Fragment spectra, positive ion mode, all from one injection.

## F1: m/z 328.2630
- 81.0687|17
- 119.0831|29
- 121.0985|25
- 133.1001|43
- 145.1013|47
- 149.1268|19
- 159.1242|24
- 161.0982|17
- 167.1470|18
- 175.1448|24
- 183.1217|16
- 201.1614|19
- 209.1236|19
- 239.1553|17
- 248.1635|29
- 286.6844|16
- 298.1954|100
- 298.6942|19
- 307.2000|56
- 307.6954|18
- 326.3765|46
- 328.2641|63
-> Small ions: 145.1013 C11H13+, 133.1001 C10H13+. tR 515 s.

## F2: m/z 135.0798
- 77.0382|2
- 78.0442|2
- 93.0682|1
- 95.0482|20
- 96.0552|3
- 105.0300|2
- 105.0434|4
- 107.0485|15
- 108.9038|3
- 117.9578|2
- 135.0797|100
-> Best ion formula, uncertain: C9H11O+. A better scan would help confirm this. tR 533 s.
Annotated peaks: 135.0797 C9H11O+ precursor; 107.0485 C7H7O+ (loss of C2H4); 95.0482 C6H7O+ (loss of C3H4); 77.0382 C6H5+ (loss of C3H6O)

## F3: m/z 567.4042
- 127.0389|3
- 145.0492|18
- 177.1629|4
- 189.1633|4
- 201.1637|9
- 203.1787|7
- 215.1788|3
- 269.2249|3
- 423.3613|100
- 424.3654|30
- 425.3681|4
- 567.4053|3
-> Best ion formula, uncertain: C36H55O5+. Likely class: Prenol lipids. tR 538 s.
Structure candidates for C36H56O6 [M+H-H2O]+, most likely first: 14% CC1=C(O)C(=O)CC(OC2CC(C)(C)CC3C4=CCC5C6(C)CCC(O)C(C)(CO)C6CCC5(C)C4(C)CCC23C)O1; 86% none of these
Annotated peaks: 567.4053 C36H55O5+ precursor; 423.3613 C30H47O+; 203.1787 C15H23+; 201.1637 C15H21+; 145.0492 C6H9O4+

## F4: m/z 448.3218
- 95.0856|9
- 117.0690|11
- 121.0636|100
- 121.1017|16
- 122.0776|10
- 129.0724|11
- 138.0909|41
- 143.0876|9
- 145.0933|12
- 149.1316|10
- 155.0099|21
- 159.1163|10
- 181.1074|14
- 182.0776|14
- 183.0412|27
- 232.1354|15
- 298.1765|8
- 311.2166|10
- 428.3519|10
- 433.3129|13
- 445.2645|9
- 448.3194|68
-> Small ions: 159.1163 C12H15+, 149.1316 C11H17+, 138.0909 C8H12NO+, 117.0690 C9H9+, 95.0856 C7H11+. tR 548 s.

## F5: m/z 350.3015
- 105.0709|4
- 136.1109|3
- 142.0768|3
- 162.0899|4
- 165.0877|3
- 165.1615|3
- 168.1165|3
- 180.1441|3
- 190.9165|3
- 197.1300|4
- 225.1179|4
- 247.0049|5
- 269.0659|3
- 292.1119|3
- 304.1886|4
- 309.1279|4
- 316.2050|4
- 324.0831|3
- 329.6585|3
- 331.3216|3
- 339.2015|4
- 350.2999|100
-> The ion is C20H41NNaO2+. This ion alone may not settle the call. tR 581 s.

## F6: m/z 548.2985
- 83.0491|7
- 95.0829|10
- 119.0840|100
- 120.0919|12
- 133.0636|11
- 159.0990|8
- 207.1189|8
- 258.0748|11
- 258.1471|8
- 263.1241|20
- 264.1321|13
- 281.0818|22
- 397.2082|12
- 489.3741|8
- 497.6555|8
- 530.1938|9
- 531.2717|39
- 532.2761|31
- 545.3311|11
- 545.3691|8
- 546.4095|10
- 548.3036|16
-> Neutral losses: NH3 to 531.2717. Small ions: 83.0491 C5H7O+. tR 585 s.

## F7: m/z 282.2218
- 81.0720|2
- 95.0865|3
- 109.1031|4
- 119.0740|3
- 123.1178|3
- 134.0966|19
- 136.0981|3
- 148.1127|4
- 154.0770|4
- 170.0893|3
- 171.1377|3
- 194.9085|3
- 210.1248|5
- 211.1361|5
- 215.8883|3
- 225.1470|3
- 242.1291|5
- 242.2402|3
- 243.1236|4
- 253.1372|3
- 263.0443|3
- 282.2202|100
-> Small ions: 134.0966 C9H12N+. tR 594 s.

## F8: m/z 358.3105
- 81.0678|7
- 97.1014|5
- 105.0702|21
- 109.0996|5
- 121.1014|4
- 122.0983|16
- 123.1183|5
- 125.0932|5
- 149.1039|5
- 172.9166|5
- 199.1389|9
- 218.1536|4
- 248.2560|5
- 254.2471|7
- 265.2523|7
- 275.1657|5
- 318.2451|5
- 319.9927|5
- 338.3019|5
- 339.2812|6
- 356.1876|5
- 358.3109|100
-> Small ions: 121.1014 C9H13+, 105.0702 C8H9+, 97.1014 C7H13+. tR 607 s.

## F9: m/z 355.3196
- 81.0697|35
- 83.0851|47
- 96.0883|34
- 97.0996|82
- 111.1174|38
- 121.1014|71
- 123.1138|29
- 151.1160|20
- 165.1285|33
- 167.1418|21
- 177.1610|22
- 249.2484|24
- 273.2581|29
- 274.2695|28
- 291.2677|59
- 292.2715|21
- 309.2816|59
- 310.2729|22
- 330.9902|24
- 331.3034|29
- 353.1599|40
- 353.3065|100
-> The ion is C22H43O3+. tR 617 s.

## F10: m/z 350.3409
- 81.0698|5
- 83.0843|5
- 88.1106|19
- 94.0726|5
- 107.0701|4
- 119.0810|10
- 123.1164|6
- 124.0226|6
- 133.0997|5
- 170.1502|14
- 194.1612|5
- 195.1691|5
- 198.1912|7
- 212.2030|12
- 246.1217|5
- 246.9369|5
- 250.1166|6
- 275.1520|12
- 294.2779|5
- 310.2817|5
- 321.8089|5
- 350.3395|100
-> Neutral losses: C4H8 to 294.2779. Small ions: 123.1164 C9H15+, 119.0810 C4H11N2O2+, 107.0701 C4H11O3+, 81.0698 C6H9+. tR 632 s.

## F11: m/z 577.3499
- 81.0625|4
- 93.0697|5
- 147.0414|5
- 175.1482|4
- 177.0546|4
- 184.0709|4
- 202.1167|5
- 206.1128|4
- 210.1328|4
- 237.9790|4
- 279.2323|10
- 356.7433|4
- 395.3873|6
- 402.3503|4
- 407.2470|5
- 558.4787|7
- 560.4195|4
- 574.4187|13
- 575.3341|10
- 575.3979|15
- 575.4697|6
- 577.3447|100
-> Small ions: 93.0697 C7H9+. tR 642 s.

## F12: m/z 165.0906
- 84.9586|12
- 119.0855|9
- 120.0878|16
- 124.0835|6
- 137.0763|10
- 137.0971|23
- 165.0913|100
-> The ion is C10H13O2+. May be an in-source fragment. tR 650 s.

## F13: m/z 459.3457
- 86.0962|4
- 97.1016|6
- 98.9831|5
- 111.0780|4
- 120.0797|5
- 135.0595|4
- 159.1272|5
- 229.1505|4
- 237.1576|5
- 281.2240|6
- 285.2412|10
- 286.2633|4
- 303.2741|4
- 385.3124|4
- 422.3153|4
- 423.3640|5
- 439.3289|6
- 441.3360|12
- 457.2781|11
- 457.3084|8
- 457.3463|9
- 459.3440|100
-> Neutral losses: H2O to 441.3360. Small ions: 120.0797 C8H10N+, 86.0962 C5H12N+. tR 655 s.

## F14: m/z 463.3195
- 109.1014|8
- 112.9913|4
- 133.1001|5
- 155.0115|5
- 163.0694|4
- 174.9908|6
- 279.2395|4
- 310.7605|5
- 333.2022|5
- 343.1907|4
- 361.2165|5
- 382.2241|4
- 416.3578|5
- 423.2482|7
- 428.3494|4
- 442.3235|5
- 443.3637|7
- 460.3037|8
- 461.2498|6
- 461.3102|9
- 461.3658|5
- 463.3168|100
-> Best ion formula, uncertain: C29H44NaO3+. This ion alone may not settle the call. tR 664 s.

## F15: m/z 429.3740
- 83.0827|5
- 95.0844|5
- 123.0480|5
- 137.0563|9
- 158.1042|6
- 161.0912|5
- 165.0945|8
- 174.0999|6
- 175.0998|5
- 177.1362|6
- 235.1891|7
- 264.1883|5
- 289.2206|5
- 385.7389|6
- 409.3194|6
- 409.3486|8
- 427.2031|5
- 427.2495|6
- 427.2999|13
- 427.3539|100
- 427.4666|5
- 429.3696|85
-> Best ion formula, uncertain: C29H49O2+. A better scan would help confirm this. tR 698 s.

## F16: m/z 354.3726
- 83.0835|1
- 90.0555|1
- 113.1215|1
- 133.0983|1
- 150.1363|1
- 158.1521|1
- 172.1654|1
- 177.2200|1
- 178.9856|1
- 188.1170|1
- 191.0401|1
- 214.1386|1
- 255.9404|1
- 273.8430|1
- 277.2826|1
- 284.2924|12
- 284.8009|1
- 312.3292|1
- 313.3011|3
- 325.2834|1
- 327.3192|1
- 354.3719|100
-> Likely amylamine-C18:0, CCCCCCCCCCCCCCCCCC(=O)NCCCCC or a close isomer (C23H47NO, [M+H]+). tR 710 s.
Annotated peaks: 354.3719 C23H48NO+ precursor; 284.2924 C18H38NO+ (loss of C5H10)

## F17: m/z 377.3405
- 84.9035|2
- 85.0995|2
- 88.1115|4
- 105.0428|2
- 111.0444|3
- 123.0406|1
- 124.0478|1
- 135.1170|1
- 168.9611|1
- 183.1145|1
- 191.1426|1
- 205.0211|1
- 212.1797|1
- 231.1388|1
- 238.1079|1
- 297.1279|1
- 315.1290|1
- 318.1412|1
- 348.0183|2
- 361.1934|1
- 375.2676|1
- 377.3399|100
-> Small ions: 135.1170 C10H15+, 111.0444 C6H7O2+, 88.1115 C5H14N+. tR 716 s.

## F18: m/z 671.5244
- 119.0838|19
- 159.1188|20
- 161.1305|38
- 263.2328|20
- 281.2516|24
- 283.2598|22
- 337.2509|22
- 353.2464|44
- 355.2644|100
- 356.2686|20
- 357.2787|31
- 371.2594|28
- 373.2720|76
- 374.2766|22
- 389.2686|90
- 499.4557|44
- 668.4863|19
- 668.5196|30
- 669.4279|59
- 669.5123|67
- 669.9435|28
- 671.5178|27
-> Best ion formula, uncertain: C42H71O6+. tR 735 s.

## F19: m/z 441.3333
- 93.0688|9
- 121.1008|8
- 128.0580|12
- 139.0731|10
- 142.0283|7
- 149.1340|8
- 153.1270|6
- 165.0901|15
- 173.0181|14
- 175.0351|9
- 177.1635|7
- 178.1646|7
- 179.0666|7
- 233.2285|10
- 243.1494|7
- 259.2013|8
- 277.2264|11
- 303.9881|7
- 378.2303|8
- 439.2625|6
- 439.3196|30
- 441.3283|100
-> Small ions: 153.1270 C10H17O+, 121.1008 C9H13+, 93.0688 C7H9+. tR 738 s.

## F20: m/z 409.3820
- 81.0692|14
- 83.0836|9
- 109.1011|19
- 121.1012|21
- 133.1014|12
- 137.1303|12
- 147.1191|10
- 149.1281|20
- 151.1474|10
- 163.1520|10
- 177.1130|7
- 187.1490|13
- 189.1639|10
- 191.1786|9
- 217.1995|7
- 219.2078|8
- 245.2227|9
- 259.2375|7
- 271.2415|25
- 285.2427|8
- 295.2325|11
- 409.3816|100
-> The ion is C30H49+. tR 748 s.

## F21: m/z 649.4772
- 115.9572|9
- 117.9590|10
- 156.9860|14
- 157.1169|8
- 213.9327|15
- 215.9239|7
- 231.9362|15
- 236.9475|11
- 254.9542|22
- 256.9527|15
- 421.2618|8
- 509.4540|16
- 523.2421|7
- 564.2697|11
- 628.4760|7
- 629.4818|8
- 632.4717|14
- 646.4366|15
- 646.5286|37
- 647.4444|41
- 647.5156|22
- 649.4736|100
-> Best ion formula, uncertain: C35H66N2NaO7+. This ion alone may not settle the call. Much of the strong signal is not assigned to this ion. tR 749 s.

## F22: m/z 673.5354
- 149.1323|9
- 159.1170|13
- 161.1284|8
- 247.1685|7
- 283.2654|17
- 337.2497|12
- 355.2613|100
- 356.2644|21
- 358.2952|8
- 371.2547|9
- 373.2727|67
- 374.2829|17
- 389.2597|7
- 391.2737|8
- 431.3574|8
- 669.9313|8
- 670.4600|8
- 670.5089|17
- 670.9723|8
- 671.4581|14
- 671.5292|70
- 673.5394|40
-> Small ions: 159.1170 C12H15+, 149.1323 C11H17+. tR 759 s.

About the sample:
Sample origin: Mus musculus
Mass spectrometer: maXis
Study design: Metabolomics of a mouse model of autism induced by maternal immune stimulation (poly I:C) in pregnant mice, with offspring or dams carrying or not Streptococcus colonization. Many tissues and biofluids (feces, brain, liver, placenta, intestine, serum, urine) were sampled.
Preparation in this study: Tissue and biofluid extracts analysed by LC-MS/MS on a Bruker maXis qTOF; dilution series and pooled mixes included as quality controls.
Treatment: saline, Streptococcus
Material: feces
Title: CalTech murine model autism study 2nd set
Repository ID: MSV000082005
